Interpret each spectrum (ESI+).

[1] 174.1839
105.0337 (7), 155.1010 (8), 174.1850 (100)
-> Ion formula probably C10H24NO+. This scan alone may not settle the call. Retention 3.3 min.

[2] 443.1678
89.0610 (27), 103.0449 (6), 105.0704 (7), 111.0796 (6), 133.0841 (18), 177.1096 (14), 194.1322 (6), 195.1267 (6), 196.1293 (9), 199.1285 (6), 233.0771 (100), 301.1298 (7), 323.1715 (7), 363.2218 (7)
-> Ion formula probably C22H28NaO8+. Retention 3.3 min.
Assigned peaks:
- 301.1298: C14H21O7+
- 233.0771: C11H14NaO4+
- 199.1285: C9H20NaO3+
- 111.0796: C7H11O+
- 105.0704: C8H9+

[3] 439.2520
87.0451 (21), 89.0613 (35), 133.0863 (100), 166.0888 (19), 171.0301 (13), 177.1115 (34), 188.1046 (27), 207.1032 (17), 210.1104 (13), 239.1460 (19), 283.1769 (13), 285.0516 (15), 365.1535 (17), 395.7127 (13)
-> By mass alone: 87.0451 C4H7O2+. Retention 3.3 min.

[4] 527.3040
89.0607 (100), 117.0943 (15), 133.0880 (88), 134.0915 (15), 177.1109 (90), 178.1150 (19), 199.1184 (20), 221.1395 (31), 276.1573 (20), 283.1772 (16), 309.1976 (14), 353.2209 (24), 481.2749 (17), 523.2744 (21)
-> Ion formula probably C24H47O12+. This scan alone may not settle the call. Some main peaks are unassigned, so the spectrum may be mixed. Retention 3.5 min.

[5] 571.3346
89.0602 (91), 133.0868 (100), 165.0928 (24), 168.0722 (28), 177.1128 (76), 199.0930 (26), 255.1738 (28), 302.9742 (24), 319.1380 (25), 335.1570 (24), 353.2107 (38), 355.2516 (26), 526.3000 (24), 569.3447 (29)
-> Ion formula probably C26H51O13+. This scan alone may not settle the call. Retention 3.6 min.

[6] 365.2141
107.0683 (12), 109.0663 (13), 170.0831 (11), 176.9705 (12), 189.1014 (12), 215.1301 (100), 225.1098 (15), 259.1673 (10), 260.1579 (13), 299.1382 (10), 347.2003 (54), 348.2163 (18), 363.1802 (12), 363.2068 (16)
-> No annotation. Retention 3.6 min.

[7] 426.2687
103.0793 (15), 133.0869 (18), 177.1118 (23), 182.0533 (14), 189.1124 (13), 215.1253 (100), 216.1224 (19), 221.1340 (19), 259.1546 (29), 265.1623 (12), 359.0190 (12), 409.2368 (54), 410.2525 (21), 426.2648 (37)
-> Ion formula probably C19H40NO9+. Another ion of the same compound would help confirm this. Retention 3.7 min.

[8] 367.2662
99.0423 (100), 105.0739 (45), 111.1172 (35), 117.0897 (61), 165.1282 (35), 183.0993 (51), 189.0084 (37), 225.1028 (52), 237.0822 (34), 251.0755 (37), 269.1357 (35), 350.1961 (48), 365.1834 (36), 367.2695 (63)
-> By mass alone: 165.1282 C11H17O+, 111.1172 C8H15+. Retention 3.7 min.

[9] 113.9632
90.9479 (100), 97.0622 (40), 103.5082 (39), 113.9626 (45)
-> Likely iron adduct ion: FeC2H4NO+. This scan alone may not settle the call. Retention 4.0 min.

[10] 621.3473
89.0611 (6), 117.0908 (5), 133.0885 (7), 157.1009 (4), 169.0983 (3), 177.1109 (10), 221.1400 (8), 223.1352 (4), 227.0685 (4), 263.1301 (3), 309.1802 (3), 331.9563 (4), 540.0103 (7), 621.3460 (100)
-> By mass alone: 157.1009 C12H13+. Retention 4.1 min.

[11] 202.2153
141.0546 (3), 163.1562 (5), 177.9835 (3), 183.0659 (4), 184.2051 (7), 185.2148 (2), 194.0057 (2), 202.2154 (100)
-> Ion formula probably C12H28NO+. Retention 4.1 min.

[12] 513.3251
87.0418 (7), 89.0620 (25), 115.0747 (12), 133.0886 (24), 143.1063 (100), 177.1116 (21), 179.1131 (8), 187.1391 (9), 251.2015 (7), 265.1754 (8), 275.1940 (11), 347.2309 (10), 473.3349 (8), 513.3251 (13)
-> Ion formula probably C24H49O11+. Another ion of the same compound would help confirm this. Retention 4.3 min.
Assigned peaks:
- 513.3251: C24H49O11+ (precursor)
- 251.2015: C16H27O2+
- 177.1116: C8H17O4+
- 143.1063: C8H15O2+
- 115.0747: C6H11O2+

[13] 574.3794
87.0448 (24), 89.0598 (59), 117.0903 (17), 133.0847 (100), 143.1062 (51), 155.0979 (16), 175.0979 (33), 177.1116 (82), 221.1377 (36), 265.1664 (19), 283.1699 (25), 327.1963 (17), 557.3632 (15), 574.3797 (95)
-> By mass alone: 89.0598 C4H9O2+, 87.0448 C4H7O2+. Possible markers: 89.0598 (polyethylene glycol unit). Retention 4.4 min.

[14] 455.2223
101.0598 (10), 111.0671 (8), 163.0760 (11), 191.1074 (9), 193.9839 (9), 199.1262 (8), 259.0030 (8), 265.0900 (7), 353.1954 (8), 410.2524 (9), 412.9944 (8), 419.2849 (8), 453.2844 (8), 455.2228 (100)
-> Ion formula probably C21H36NaO9+. Another ion of the same compound would help confirm this. Retention 4.4 min.

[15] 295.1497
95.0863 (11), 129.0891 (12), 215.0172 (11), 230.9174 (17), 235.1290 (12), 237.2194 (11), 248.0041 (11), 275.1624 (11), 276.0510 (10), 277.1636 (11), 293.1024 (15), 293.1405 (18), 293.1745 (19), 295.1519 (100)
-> Ion formula probably C14H24NaO5+. This spectrum alone may not be enough to confirm it. Retention 4.4 min.

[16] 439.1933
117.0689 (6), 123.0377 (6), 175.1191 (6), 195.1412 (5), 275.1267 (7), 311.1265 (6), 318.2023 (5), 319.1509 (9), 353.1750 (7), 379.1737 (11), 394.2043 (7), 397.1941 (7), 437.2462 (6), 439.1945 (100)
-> Neutral losses: C2H4O2 to 379.1737. Retention 4.6 min.

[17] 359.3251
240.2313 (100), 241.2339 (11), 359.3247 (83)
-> Tentatively CCCCCCCCCCCC(=O)NCCC[N+](C)(C)CC(O)CO or a related isomer (C20H43N2O3, [M]+). This scan alone may not settle the call. Retention 4.6 min.
Chance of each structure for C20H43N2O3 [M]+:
- 0.69 CCCCCCCCCCCC(=O)NCCC[N+](C)(C)CC(O)CO
- 0.31 something else
Assigned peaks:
- 359.3247: C20H43N2O3+ (precursor)
- 240.2313: C15H30NO+

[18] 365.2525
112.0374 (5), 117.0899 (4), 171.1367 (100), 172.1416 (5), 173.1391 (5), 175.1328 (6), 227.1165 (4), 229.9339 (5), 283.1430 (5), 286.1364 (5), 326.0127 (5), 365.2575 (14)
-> Ion formula probably C18H37O7+. Another ion of the same compound would help confirm this. Retention 4.9 min.
Assigned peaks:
- 175.1328: C9H19O3+
- 171.1367: C10H19O2+
- 117.0899: C6H13O2+

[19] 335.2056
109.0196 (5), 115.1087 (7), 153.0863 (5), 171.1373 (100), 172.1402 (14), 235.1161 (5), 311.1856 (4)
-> Formula candidates: C16H31O7+ (score 0.32, explains 40%). Retention 4.9 min.

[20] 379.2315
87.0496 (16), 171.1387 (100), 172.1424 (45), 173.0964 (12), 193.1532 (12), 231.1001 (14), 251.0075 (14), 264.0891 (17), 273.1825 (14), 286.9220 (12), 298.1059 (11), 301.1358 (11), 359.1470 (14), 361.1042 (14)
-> Ion formula probably C18H35O8+. Another ion of the same compound would help confirm this. Some main peaks are unassigned, so the spectrum may be mixed. Retention 5.0 min.

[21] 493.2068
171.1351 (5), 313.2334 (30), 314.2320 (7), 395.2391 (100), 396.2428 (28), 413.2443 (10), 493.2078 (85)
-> Likely formula C20H38O10S ([M+Na]+, ion C20H38NaO10S+). Another ion of the same compound would help confirm this. Retention 5.1 min.
Assigned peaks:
- 493.2078: C20H38NaO10S+ (precursor)
- 395.2391: C20H36NaO6+
- 313.2334: C16H34NaO4+

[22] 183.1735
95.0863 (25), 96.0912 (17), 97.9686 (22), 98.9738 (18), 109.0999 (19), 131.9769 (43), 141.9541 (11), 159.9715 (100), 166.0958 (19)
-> The ion is C12H23O+. This scan alone may not settle the call. Some main peaks are unassigned, so the spectrum may be mixed. Retention 5.1 min.

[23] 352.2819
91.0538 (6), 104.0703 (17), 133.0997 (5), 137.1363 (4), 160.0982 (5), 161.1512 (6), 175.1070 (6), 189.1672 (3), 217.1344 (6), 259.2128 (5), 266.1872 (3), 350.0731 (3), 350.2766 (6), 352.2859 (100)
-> Ion formula probably C21H38NO3+. This scan alone may not settle the call. Retention 5.3 min.

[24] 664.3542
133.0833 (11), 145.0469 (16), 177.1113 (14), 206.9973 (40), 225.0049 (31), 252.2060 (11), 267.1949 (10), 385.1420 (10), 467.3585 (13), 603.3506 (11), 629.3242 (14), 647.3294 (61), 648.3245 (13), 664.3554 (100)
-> Neutral losses: NH3 to 647.3294. Retention 5.3 min.

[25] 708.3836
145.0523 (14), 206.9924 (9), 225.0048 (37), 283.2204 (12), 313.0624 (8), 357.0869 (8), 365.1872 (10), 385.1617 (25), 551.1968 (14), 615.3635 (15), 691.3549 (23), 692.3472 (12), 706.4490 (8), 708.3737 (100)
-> Neutral losses: NH3 to 691.3549. Retention 5.4 min.

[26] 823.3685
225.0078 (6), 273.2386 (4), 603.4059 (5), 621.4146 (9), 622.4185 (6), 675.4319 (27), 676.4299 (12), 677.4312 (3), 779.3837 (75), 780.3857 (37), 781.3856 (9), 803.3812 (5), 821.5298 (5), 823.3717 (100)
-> Ion formula probably C39H60NaO17+. Retention 5.5 min.

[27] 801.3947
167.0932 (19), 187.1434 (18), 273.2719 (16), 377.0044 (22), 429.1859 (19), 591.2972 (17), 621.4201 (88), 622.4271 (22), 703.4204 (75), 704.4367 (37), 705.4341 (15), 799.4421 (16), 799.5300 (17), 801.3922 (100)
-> Ion formula probably C39H61O17+. Another ion of the same compound would help confirm this. Some main peaks are unassigned, so the spectrum may be mixed. Retention 5.5 min.

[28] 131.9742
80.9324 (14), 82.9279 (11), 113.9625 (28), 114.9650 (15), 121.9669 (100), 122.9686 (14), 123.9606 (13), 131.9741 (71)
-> Likely iron adduct ion: FeC2H6NO2+. Retention 5.9 min.

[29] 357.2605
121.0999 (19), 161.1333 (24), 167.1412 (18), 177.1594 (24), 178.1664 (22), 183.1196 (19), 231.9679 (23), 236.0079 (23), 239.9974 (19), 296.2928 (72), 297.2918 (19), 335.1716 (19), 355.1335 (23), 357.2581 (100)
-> Ion formula probably C18H38NaO5+. Another ion of the same compound would help confirm this. Some main peaks are unassigned, so the spectrum may be mixed. Retention 6.0 min.

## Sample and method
Organism or sample type: Homo sapiens
Acquired on: maXis
Preparation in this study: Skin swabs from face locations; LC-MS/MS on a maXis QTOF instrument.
Time: day 14, 88 hours after use
Material: facial skin swab
Treatment: Colgate facial cleanser
Project: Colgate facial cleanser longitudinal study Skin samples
